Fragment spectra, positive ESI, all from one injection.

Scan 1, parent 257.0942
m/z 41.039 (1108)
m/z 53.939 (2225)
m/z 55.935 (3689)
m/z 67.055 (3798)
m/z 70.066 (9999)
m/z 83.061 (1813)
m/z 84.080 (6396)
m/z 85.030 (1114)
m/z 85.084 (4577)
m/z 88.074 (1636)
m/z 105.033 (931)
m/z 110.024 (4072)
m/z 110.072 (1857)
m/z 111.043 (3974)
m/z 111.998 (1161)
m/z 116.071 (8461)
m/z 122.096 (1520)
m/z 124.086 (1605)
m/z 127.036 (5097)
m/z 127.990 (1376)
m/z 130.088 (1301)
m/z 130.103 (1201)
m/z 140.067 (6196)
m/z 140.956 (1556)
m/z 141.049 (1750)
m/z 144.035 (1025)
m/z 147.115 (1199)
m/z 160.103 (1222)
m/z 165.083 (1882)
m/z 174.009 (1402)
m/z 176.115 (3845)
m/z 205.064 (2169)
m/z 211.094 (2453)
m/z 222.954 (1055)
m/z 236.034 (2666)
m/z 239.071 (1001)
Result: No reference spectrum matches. Formula: undetermined. Fragments with one fitting formula: 122.096 C8H12N+, 116.071 C5H10NO2+, 110.024 C5H4NO2+, 88.074 C4H10NO+, 84.080 C5H10N+, 83.061 C4H7N2+, 70.066 C4H8N+, 41.039 C3H5+. Commonly read as 84.080 (lysine or pipecolate immonium), 70.066 (proline immonium), though other structures fit.

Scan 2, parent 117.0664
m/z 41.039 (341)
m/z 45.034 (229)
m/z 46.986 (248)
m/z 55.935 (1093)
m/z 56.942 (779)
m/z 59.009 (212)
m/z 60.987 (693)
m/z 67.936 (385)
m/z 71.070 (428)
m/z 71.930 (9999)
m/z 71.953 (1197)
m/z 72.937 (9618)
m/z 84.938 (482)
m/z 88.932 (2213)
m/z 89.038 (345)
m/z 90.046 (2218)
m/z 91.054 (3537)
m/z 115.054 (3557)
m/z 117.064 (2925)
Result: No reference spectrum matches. Formula: undetermined.

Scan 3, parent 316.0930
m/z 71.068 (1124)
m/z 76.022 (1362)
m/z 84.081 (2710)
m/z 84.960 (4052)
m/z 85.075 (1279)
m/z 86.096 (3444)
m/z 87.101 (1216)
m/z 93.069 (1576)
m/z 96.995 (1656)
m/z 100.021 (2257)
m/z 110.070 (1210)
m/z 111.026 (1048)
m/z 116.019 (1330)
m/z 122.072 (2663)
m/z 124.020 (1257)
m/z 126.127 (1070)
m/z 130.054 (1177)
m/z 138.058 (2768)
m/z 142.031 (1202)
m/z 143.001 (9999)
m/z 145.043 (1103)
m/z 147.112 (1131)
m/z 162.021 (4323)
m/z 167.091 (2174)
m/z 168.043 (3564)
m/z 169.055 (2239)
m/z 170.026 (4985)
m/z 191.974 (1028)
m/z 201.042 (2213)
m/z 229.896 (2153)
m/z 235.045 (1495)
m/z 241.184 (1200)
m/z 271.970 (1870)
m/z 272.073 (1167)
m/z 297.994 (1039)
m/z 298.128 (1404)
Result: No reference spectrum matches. Formula: undetermined. Fragments with one fitting formula: 147.112 C6H15N2O2+, 126.127 C8H16N+, 86.096 C5H12N+, 85.075 C4H9N2+, 84.081 C5H10N+. Commonly read as 86.096 (leucine or isoleucine immonium), 84.081 (lysine or pipecolate immonium), though other structures fit.

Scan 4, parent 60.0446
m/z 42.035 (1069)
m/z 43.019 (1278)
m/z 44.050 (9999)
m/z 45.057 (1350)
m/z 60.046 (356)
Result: Ion formula C2H6NO+; adduct and structure open.

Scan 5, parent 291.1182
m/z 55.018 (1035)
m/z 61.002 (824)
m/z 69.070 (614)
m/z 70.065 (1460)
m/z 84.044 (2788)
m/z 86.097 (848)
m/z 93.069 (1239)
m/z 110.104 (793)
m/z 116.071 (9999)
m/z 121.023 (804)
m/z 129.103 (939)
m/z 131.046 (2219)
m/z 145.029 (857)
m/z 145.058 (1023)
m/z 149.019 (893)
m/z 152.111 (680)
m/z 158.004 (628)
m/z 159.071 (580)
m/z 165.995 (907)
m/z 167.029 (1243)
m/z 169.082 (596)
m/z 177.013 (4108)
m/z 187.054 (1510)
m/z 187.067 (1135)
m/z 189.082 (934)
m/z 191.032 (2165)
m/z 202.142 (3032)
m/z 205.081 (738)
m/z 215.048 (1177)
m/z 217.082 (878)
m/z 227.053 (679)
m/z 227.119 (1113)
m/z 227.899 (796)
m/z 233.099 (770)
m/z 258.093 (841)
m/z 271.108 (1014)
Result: Best ion formula, uncertain: C11H19N2O7+. This spectrum alone may not be enough to confirm it.
Peak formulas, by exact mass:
55.018 C3H3O+
69.070 C5H9+
70.065 C4H8N+
84.044 C4H6NO+
86.097 C5H12N+
93.069 C7H9+
116.071 C5H10NO2+
131.046 C4H7N2O3+
145.029 C9H5O2+
149.019 C3H5N2O5+
167.029 C3H7N2O6+
169.082 C4H13N2O5+
177.013 C4H5N2O6+
205.081 C7H13N2O5+
217.082 C8H13N2O5+
Candidates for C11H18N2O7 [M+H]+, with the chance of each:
N-succinyl-LL-2,6-diaminopimelic acid, NC(CCCC(NC(=O)CCC(=O)O)C(=O)O)C(=O)O (0.30)
other (0.70)

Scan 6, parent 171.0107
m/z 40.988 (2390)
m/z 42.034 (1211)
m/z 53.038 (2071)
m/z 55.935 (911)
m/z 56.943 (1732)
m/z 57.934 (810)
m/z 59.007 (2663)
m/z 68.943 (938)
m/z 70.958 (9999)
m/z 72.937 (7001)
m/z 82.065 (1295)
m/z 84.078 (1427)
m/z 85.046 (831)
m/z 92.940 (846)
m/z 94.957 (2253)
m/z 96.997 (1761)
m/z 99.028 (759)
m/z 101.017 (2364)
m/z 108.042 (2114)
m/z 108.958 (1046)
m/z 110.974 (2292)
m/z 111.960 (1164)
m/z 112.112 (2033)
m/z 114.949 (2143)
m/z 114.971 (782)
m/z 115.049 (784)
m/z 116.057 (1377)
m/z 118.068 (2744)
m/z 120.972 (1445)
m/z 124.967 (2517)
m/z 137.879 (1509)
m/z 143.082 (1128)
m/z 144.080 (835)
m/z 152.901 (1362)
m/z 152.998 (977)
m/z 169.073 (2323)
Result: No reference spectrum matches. Formula: undetermined. Neutral losses: C4H8 to 114.949.

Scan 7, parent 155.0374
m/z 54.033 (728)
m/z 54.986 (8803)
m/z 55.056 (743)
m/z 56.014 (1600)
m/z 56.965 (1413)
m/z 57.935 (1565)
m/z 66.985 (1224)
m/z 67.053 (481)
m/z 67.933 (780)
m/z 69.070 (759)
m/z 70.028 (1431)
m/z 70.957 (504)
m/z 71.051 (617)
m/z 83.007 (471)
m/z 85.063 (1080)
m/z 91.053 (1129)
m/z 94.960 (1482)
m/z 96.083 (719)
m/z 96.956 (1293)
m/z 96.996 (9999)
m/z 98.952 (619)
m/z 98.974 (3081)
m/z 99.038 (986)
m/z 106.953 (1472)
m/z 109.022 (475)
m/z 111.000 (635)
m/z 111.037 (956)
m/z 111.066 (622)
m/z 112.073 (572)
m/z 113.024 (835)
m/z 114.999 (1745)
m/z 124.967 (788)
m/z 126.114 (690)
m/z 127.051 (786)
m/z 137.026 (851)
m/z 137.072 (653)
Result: Ion C4H11O4S+, likely [M+H]+ of C4H10O4S; structure open. Much of the strong signal is not assigned to this ion.

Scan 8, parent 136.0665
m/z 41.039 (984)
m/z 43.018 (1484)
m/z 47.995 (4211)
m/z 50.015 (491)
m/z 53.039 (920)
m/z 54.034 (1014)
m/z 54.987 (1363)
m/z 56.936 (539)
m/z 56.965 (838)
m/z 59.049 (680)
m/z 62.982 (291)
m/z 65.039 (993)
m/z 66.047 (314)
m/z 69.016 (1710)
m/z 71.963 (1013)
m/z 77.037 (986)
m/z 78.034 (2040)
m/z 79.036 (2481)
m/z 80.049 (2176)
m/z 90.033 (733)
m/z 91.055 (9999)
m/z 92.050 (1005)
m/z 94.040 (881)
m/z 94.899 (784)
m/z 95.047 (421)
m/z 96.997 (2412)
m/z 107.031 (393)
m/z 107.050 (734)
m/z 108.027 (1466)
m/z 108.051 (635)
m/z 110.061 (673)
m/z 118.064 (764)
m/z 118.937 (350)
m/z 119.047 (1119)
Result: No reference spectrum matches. Formula: undetermined. Fragments with one fitting formula: 59.049 C3H7O+, 41.039 C3H5+.

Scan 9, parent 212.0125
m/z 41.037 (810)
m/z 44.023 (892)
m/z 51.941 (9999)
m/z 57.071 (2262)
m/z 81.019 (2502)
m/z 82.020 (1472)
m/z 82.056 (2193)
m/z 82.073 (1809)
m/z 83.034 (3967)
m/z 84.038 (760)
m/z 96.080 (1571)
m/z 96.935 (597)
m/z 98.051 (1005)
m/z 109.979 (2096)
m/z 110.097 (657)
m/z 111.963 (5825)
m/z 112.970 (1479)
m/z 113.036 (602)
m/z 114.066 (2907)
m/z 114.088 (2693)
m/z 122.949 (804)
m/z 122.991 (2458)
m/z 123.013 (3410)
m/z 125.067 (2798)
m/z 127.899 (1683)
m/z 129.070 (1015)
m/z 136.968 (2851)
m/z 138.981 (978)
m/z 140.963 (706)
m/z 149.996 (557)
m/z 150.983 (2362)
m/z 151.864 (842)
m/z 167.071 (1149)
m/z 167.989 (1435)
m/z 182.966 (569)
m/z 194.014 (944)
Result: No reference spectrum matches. Formula: undetermined. Fragments with one fitting formula: 41.037 C3H5+.

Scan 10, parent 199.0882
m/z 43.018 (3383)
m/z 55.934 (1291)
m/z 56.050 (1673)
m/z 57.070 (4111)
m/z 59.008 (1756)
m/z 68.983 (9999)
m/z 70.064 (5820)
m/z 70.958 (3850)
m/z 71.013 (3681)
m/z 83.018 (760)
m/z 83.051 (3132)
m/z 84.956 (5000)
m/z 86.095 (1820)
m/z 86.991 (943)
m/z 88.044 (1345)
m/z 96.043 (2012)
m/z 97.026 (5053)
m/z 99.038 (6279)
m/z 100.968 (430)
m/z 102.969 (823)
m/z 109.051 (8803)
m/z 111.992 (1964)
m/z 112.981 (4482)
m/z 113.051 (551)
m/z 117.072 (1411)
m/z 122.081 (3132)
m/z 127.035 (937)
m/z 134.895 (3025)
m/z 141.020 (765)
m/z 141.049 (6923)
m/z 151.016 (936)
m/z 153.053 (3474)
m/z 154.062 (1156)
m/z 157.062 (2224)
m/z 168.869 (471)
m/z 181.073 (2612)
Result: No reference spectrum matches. Formula: undetermined. Fragments with one fitting formula: 122.081 C4H12NO3+, 86.095 C5H12N+, 70.064 C4H8N+, 57.070 C4H9+, 43.018 C2H3O+. Commonly read as 86.095 (leucine or isoleucine immonium), 70.064 (proline immonium), though other structures fit.

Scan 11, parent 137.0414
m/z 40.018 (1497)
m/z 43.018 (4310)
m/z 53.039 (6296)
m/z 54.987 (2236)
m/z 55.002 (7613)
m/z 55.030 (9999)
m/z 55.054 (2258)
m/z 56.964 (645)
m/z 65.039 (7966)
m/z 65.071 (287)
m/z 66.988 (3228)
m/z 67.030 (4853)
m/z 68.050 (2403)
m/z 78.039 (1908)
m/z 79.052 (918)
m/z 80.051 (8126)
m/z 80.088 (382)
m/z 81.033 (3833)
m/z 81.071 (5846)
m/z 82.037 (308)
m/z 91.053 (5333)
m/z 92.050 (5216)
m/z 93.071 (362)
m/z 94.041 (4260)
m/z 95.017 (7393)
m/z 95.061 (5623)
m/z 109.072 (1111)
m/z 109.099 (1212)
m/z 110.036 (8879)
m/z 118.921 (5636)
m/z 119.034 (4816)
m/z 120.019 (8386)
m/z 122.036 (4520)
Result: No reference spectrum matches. Formula: undetermined. Fragments with one fitting formula: 65.039 C5H5+, 53.039 C4H5+, 40.018 C2H2N+.

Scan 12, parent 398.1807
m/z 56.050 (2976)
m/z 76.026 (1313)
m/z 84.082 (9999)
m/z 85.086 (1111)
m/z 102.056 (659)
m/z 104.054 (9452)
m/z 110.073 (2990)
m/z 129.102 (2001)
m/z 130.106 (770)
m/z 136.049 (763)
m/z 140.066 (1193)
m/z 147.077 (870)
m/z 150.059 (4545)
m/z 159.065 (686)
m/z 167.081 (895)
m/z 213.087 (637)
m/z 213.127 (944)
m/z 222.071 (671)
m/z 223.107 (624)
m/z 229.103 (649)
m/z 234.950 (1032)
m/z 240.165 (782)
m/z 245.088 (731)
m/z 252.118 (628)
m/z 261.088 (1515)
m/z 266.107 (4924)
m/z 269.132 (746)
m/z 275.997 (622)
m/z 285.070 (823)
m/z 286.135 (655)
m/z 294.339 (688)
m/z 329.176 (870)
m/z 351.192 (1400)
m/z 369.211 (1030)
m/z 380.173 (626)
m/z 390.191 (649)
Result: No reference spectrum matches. Formula: undetermined. Fragments with one fitting formula: 56.050 C3H6N+.

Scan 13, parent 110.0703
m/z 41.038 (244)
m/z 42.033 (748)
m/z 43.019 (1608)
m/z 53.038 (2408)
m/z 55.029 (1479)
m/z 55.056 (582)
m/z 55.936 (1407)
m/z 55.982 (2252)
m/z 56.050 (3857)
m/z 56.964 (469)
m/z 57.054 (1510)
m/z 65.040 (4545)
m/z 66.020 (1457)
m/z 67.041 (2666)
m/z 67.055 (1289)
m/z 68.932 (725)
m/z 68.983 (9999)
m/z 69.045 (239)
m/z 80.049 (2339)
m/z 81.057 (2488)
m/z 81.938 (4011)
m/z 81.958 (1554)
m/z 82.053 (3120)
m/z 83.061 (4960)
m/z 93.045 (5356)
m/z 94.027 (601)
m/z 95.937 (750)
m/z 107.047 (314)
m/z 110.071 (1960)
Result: Ion C5H8N3+, likely [M+H]+ of C5H7N3; structure open.

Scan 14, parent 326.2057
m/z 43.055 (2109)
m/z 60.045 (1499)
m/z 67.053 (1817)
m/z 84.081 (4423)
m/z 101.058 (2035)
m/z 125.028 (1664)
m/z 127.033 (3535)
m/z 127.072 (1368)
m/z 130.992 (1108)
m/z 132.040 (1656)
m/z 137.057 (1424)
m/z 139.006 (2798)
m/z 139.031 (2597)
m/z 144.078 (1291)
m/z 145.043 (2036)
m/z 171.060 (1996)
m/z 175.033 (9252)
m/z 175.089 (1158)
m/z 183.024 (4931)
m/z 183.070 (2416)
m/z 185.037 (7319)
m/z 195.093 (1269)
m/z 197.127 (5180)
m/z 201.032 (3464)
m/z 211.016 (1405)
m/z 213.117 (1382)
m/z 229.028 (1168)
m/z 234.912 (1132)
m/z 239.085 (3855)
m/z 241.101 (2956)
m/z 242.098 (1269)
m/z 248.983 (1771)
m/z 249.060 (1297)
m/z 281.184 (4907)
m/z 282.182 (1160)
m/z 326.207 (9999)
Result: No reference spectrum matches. Formula: undetermined. Neutral losses: CH3NO to 281.184. Fragments with one fitting formula: 84.081 C5H10N+, 60.045 C2H6NO+, 43.055 C3H7+. Commonly read as 84.081 (lysine or pipecolate immonium), though other structures fit.

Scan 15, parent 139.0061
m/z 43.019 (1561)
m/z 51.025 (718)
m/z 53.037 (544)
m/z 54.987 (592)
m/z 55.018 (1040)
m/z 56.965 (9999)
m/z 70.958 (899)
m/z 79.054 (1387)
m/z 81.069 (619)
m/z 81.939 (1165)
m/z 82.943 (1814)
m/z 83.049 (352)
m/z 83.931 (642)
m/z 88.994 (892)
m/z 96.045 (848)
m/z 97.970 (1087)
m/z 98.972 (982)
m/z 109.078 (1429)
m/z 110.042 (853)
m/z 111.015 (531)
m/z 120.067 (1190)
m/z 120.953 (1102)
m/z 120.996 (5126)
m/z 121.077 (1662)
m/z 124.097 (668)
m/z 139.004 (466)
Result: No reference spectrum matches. Formula: undetermined. Neutral losses: H2O to 120.996, C4H8 to 82.943. Fragments with one fitting formula: 43.019 C2H3O+.

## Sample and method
Source: Homo sapiens
MS platform: 6545 Q-TOF LC/MS
Study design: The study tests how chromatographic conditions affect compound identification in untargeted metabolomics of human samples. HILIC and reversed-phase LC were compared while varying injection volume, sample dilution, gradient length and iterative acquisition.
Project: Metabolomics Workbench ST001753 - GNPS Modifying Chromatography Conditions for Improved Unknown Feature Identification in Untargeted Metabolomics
